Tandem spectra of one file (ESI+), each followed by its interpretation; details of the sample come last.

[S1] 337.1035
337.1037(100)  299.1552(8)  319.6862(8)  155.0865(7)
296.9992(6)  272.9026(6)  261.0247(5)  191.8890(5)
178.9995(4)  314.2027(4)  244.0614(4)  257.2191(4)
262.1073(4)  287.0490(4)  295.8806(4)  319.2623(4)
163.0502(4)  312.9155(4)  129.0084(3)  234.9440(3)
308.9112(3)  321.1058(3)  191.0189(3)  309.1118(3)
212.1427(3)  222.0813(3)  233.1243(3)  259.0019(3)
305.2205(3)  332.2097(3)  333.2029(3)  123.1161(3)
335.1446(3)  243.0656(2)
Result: The ion is C18H18NaO5+. This ion alone may not settle the call. RT 35 s.

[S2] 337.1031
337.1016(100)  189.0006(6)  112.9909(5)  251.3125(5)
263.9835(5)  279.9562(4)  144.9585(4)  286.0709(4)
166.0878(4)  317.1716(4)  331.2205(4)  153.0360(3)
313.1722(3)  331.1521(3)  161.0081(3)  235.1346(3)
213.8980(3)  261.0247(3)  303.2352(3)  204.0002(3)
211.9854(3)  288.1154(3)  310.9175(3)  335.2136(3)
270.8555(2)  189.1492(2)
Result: The ion is C18H18NaO5+. This ion alone may not settle the call. RT 35 s.

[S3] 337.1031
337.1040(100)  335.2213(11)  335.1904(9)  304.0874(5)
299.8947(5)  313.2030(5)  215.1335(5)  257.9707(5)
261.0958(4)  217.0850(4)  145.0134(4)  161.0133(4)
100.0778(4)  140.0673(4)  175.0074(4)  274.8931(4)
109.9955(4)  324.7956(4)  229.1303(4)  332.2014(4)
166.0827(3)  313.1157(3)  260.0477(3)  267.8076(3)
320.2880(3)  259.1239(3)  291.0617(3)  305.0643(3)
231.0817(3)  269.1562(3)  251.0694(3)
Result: Tentative composition C18H18NaO5+. This ion alone may not settle the call. RT 36 s.

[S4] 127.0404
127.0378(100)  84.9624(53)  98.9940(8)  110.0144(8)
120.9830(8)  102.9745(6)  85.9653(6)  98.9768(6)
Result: Reads as inorganic or metal-containing ion. (p = 0.80). RT 38 s.

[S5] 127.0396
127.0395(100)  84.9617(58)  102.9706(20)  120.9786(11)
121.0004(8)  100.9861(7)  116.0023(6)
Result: Reads as inorganic or metal-containing ion. (p = 0.80). RT 49 s.

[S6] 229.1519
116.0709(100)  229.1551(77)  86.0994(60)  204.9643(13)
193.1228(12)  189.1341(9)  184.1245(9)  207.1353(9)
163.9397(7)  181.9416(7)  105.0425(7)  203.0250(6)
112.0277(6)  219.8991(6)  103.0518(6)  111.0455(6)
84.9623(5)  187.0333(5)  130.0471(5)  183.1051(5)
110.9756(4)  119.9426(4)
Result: C11H21N2O3+; most likely C11H20N2O3 as [M+H]+. No structure assigned. Likely class: Carboxylic acids and derivatives. A better scan would help confirm this. (p = 0.93). RT 50 s.
Fragment ions: 229.1551: precursor; 116.0709: C5H10NO2+; 111.0455: C6H7O2+; 103.0518: C3H7N2O2+
Structure candidates for C11H20N2O3 [M+H]+, most likely first: H-Ile-Pro-OH, CCC(C)C(N)C(=O)N1CCCC1C(=O)O, p=0.09; Leucylproline, CC(C)CC(N)C(=O)N1CCCC1C(=O)O, p=0.07; something else, p=0.84

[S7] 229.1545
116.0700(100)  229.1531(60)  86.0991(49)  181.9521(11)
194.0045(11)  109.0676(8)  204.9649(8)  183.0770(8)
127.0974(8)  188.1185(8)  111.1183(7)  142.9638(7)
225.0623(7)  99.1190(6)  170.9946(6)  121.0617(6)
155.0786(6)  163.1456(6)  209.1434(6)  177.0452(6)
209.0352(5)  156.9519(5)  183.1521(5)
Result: C11H21N2O3+; most likely C11H20N2O3 as [M+H]+. No structure assigned. Likely class: Carboxylic acids and derivatives. A better scan would help confirm this. (p = 0.92). RT 55 s.
Fragment ions: 229.1531: precursor; 163.1456: C7H19N2O2+ (loss of C4H2O); 121.0617: C3H9N2O3+; 116.0700: C5H10NO2+; 111.1183: C8H15+
Structure candidates for C11H20N2O3 [M+H]+, most likely first: Leucylproline, CC(C)CC(N)C(=O)N1CCCC1C(=O)O, p=0.11; H-Ile-Pro-OH, CCC(C)C(N)C(=O)N1CCCC1C(=O)O, p=0.10; something else, p=0.79

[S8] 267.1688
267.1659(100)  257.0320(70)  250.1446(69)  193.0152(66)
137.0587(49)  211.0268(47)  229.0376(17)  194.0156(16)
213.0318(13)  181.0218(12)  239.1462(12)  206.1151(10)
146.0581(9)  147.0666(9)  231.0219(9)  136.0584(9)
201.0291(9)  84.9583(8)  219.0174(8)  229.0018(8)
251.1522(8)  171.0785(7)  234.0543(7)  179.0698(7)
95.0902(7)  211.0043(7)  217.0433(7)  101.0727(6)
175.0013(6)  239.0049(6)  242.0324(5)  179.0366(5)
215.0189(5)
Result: Precursor loses NH3 to 250.1446. By mass alone: 101.0727 C4H9N2O+. No formula scored well. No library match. RT 57 s.

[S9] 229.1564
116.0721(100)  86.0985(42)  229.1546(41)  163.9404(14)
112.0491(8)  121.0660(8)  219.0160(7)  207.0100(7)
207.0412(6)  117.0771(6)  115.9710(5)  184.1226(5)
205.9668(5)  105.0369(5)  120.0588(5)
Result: C11H21N2O3+; most likely C11H20N2O3 as [M+H]+. No structure assigned. A better scan would help confirm this. (p = 0.91). RT 59 s.
Fragment ions: 229.1546: precursor; 121.0660: C8H9O+; 116.0721: C5H10NO2+
Structure candidates for C11H20N2O3 [M+H]+, most likely first: H-Ile-Pro-OH, CCC(C)C(N)C(=O)N1CCCC1C(=O)O, p=0.09; Leucylproline, CC(C)CC(N)C(=O)N1CCCC1C(=O)O, p=0.07; something else, p=0.84

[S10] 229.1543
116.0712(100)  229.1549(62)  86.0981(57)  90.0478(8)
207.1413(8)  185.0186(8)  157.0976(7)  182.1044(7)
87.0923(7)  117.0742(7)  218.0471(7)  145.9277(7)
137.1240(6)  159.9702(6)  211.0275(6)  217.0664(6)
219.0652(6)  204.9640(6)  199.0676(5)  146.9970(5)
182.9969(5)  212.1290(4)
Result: C11H21N2O3+; most likely C11H20N2O3 as [M+H]+. No structure assigned. Likely class: Carboxylic acids and derivatives. (p = 0.88). RT 61 s.
Fragment ions: 229.1549: precursor; 212.1290: C11H18NO3+ (loss of NH3); 157.0976: C7H13N2O2+ (loss of C4H8O); 116.0712: C5H10NO2+; 87.0923: C4H11N2+; 86.0981: C5H12N+
Structure candidates for C11H20N2O3 [M+H]+, most likely first: H-Ile-Pro-OH, CCC(C)C(N)C(=O)N1CCCC1C(=O)O, p=0.18; Leucylproline, CC(C)CC(N)C(=O)N1CCCC1C(=O)O, p=0.07; something else, p=0.75

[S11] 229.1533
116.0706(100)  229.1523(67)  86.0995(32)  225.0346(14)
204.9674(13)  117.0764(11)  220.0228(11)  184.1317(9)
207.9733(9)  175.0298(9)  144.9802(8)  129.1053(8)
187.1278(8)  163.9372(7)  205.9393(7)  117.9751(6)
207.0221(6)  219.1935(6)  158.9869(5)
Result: C11H21N2O3+; most likely C11H20N2O3 as [M+H]+. No structure assigned. (p = 0.77). RT 64 s.
Fragment ions: 229.1523: precursor; 184.1317: C10H18NO2+ (loss of CH3NO); 116.0706: C5H10NO2+
Structure candidates for C11H20N2O3 [M+H]+, most likely first: H-Ile-Pro-OH, CCC(C)C(N)C(=O)N1CCCC1C(=O)O, p=0.31; something else, p=0.69

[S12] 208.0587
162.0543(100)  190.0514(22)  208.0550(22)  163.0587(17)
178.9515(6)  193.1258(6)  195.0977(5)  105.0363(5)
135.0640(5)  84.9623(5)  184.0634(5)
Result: C10H10NO4+; most likely C10H9NO4 as [M+H]+. No structure assigned. A better scan would help confirm this. (p = 0.88). RT 91 s.
Fragment ions: 190.0514: C10H8NO3+ (loss of H2O); 162.0543: C9H8NO2+ (loss of CH2O2)

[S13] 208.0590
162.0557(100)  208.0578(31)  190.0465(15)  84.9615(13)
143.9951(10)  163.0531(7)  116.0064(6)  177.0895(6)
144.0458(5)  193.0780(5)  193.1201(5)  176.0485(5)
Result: C10H10NO4+; most likely C10H9NO4 as [M+H]+. No structure assigned. A better scan would help confirm this. (p = 0.74). RT 93 s.
Fragment ions: 162.0557: C9H8NO2+ (loss of CH2O2); 144.0458: C9H6NO+ (loss of CH2O2 + H2O)

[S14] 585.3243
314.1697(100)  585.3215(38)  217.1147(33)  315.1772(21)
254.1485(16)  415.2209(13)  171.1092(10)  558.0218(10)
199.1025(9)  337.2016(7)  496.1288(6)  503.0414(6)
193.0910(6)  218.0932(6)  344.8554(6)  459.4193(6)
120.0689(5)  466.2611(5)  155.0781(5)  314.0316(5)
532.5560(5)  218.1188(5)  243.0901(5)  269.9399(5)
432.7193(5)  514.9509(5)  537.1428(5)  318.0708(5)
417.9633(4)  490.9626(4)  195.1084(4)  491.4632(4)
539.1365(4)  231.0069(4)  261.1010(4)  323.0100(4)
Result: C26H45N6O9+; most likely C26H44N6O9 as [M+H]+. No structure assigned. Likely class: Polypeptides. A better scan would help confirm this. (p = 0.89). RT 111 s.
Fragment ions: 585.3215: precursor; 218.0932: C11H12N3O2+; 199.1025: C4H15N4O5+; 195.1084: C5H15N4O4+; 193.0910: C5H13N4O4+
Structure candidates for C26H44N6O9 [M+H]+, most likely first: CC(N)C(=O)NC(C(=O)NC(C(=O)N1CCCC1C(=O)N1CCCC1C(=O)NC(C(=O)O)C(C)O)C(C)O)C(C)C (in silico), p=0.12; something else, p=0.88

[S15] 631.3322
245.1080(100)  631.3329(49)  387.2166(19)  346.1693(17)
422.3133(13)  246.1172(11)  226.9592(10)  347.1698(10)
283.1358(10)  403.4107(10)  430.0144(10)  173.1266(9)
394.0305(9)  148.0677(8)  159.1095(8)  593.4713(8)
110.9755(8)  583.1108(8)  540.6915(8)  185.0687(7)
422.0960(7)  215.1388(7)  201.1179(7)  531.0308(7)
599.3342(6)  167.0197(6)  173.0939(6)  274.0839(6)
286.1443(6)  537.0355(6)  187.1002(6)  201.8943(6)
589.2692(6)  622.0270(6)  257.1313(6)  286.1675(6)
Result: C27H47N6O11+; most likely C27H46N6O11 as [M+H]+. No structure assigned. A better scan would help confirm this. (p = 0.79). RT 113 s.
Fragment ions: 631.3329: precursor; 286.1443: C17H20NO3+; 246.1172: C8H16N5O4+; 215.1388: C10H19N2O3+

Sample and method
Organism or sample type: Homo sapiens
Instrument: impact
Sample metadata: clinical group: healthy; extract: ethanol-water (9:1); time: day 18; method: C18 reverse phase, ESI positive, Maxis Impact HD; material: feces
Data set: Malawi Legume Study
Accession: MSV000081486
